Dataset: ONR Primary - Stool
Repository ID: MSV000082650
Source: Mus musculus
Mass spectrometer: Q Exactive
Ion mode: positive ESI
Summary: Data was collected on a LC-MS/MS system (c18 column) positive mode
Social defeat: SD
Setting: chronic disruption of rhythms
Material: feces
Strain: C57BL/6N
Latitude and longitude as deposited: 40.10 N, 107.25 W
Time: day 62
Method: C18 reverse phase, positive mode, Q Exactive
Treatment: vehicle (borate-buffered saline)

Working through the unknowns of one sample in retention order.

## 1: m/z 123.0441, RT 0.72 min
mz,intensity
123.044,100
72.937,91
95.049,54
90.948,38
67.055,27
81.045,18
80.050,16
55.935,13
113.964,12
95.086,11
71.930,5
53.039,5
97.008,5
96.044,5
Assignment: Likely formula C7H6O2 ([M+H]+, ion C7H7O2+).

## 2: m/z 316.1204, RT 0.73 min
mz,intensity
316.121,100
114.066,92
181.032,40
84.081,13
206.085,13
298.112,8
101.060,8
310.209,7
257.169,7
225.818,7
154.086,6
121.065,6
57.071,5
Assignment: Fragments with one fitting formula: 121.065 C8H9O+, 114.066 C4H8N3O+, 101.060 C5H9O2+, 84.081 C5H10N+. No confident formula. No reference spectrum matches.

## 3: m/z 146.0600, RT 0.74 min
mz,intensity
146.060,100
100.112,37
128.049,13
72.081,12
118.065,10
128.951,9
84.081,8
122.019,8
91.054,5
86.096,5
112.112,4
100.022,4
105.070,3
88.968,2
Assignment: Ion formula C9H8NO+; adduct and structure open.

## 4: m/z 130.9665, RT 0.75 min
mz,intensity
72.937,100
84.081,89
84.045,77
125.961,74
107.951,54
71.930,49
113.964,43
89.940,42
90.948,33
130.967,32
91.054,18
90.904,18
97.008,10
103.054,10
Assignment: Reads as inorganic or metal-containing ion. Estimated probability 0.80.

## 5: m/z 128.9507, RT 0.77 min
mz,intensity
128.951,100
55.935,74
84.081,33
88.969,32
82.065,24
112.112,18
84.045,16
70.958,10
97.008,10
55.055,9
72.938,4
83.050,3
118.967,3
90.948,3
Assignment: Reads as inorganic or metal-containing ion. Estimated probability 0.80.

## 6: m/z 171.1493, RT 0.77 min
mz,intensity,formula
171.149,100,C9H19N2O+ (precursor)
89.071,88,C3H9N2O+ (loss of C6H10)
72.045,45,C3H6NO+ (loss of C6H13N)
148.977,9,
83.086,7,C6H11+ (loss of C3H8N2O)
153.066,7,
56.966,7,
121.022,6,
62.992,6,
Assignment: Likely formula C9H18N2O ([M+H]+, ion C9H19N2O+). Estimated probability 0.89.
Possible structures for C9H18N2O [M+H]+ (probability): 0.27 3-Cyclohexyl-1,1-dimethylurea, CN(C)C(=O)NC1CCCCC1; 0.73 none of these

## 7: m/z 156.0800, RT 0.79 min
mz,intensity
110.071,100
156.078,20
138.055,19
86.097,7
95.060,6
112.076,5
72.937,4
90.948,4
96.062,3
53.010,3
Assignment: No confident formula. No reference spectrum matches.

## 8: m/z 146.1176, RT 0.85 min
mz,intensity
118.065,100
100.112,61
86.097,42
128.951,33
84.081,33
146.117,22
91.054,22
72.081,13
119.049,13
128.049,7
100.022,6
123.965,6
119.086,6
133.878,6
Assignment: Ion formula C7H16NO2+; adduct and structure open.

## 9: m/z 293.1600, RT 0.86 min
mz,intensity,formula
70.066,100,C4H8N+
112.087,54,C5H10N3+
293.160,24,C14H21N4O3+ (precursor)
84.081,3,
272.208,3,
282.912,3,
158.005,2,
Assignment: Tentative composition C14H21N4O3+. Estimated probability 0.58.

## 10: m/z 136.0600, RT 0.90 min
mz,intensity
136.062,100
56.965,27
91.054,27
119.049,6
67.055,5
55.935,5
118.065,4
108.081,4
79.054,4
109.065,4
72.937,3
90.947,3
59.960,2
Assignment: Fragments with one fitting formula: 67.055 C5H7+. No confident formula. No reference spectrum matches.

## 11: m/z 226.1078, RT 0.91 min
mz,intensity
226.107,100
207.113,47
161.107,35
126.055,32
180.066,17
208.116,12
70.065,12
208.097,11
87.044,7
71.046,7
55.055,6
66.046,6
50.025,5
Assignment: Ion formula C11H16NO4+; adduct and structure open. A better scan would help confirm this.

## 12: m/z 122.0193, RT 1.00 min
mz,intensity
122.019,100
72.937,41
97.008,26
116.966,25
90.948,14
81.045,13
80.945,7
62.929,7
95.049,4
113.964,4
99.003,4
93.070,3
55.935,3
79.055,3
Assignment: No confident formula. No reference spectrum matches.

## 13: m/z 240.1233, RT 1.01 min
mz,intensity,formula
240.123,100,C12H18NO4+ (precursor)
140.071,47,C7H10NO2+
101.060,19,C5H9O2+
55.055,12,C4H7+
222.988,5,
Assignment: Likely formula C12H17NO4 ([M+H]+, ion C12H18NO4+). A better scan would help confirm this. Estimated probability 0.74.

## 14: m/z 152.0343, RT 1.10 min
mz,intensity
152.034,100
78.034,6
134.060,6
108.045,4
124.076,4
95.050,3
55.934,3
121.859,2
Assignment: Likely formula C7H5NO3 ([M+H]+, ion C7H6NO3+).

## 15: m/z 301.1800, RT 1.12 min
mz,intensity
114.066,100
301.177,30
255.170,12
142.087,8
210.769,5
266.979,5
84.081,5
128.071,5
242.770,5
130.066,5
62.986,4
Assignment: Fragments with one fitting formula: 114.066 C4H8N3O+, 84.081 C5H10N+. No confident formula. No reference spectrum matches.
